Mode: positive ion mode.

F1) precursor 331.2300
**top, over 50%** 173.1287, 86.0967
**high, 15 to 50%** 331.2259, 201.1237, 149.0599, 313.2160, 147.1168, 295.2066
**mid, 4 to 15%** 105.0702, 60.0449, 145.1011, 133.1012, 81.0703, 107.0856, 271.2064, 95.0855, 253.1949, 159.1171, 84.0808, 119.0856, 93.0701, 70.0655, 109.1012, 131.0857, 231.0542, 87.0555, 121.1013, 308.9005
Low-mass fragments fit 131.0857 C10H11+, 119.0856 C9H11+, 109.1012 C8H13+, 107.0856 C8H11+, 105.0702 C8H9+, 95.0855 C7H11+, 93.0701 C7H9+, 87.0555 C3H7N2O+, 86.0967 C5H12N+, 84.0808 C5H10N+, 81.0703 C6H9+, 70.0655 C4H8N+, 60.0449 C2H6NO+. Eluted at 2.3 min.

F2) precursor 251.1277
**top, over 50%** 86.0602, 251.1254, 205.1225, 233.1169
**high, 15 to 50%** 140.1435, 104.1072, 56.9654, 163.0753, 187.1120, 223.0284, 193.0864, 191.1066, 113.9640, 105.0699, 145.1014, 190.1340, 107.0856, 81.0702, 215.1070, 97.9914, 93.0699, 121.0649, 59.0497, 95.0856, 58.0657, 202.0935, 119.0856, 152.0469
Mass differences fit H2O to 233.1169, CH2O2 to 205.1225, C2H4O2 to 191.1066, CH2O2 + H2O to 187.1120. Low-mass fragments fit 145.1014 C11H13+, 119.0856 C9H11+, 107.0856 C8H11+, 105.0699 C8H9+, 104.1072 C5H14NO+, 95.0856 C7H11+, 93.0699 C7H9+, 86.0602 C4H8NO+, 81.0702 C6H9+, 59.0497 C3H7O+, 58.0657 C3H8N+. Eluted at 2.3 min.

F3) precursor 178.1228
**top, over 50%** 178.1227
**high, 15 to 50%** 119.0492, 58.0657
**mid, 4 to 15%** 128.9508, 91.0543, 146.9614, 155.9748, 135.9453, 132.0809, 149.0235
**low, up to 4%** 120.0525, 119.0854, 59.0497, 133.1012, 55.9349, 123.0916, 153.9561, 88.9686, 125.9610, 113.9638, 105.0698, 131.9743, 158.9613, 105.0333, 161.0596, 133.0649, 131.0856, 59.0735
Tentatively trimethyl(phenacyl)azanium, C[N+](C)(C)CC(=O)c1ccccc1 (C11H16NO, [M]+). Eluted at 2.3 min.
Fragment ions: 178.1227 C11H16NO+ (precursor); 133.1012 C10H13+ (CH3NO lost); 133.0649 C9H9O+ (C2H7N lost); 132.0809 C9H10N+ (C2H6O lost); 119.0854 C9H11+ (C2H5NO lost); 119.0492 C8H7O+ (C3H9N lost); 105.0698 C8H9+ (C3H7NO lost); 105.0333 C7H5O+ (C4H11N lost); 91.0543 C7H7+ (C4H9NO lost); 59.0497 C3H7O+ (C8H9N lost); 58.0657 C3H8N+ (C8H8O lost)
Candidates for C11H16NO [M]+, with the chance of each: trimethyl(phenacyl)azanium, C[N+](C)(C)CC(=O)c1ccccc1: 0.60; none of these: 0.40

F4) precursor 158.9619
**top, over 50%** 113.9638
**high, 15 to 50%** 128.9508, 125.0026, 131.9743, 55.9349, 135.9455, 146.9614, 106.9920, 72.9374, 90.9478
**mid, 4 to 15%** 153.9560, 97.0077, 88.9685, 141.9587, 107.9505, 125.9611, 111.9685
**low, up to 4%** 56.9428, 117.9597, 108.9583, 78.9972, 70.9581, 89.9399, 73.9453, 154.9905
Likely inorganic or metal-containing ion. Eluted at 2.2 min.

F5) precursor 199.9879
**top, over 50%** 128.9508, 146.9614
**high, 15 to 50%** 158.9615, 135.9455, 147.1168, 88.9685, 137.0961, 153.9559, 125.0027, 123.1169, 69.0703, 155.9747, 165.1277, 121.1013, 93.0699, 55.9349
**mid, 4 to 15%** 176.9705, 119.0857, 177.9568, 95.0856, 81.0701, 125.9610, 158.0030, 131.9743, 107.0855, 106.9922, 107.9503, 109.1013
Likely inorganic or metal-containing ion. Eluted at 2.3 min.

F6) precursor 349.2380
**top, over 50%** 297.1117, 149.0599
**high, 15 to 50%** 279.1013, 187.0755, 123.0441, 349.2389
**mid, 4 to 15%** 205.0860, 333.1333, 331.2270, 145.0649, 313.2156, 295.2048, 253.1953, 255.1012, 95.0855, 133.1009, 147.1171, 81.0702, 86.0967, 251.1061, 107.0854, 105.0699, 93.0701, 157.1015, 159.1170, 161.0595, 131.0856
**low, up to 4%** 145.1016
Ion formula C21H33O4+; adduct and structure open. A better scan would help confirm this. Much of the strong signal is not assigned to this ion. Eluted at 2.2 min.

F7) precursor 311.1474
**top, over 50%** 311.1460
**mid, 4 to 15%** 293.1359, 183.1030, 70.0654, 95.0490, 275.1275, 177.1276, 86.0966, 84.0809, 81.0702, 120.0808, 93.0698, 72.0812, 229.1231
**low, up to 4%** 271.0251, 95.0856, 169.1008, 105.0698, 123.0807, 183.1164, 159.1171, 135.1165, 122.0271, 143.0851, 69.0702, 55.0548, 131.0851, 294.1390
Tentative formulas, best first: C15H20N4NaO2+ 0.09. Mass differences fit H2O to 293.1359, 2 H2O to 275.1275, C6H8O6 to 135.1165, C6H12O6 to 131.0851. Low-mass fragments fit 169.1008 C13H13+, 159.1171 C12H15+, 143.0851 C11H11+, 135.1165 C10H15+, 131.0851 C10H11+, 120.0808 C8H10N+, 105.0698 C8H9+, 95.0856 C7H11+, 93.0698 C7H9+, 86.0966 C5H12N+, 84.0809 C5H10N+, 81.0702 C6H9+, 72.0812 C4H10N+, 70.0654 C4H8N+, 69.0702 C5H9+, 55.0548 C4H7+. Eluted at 2.2 min.

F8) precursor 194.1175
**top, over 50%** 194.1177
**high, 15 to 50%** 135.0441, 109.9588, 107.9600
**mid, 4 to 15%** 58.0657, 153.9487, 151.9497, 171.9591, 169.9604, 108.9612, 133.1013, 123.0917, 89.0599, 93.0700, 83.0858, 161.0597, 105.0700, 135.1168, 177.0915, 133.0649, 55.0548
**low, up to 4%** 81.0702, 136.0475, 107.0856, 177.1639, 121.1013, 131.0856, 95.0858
C11H16NO2+; most likely C11H15NO2 as [M+H]+. No structure assigned. Eluted at 2.3 min.

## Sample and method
Organism: Rattus norvegicus
Instrument: Q Exactive
This injection: material: feces
Title: ONR RatStudy
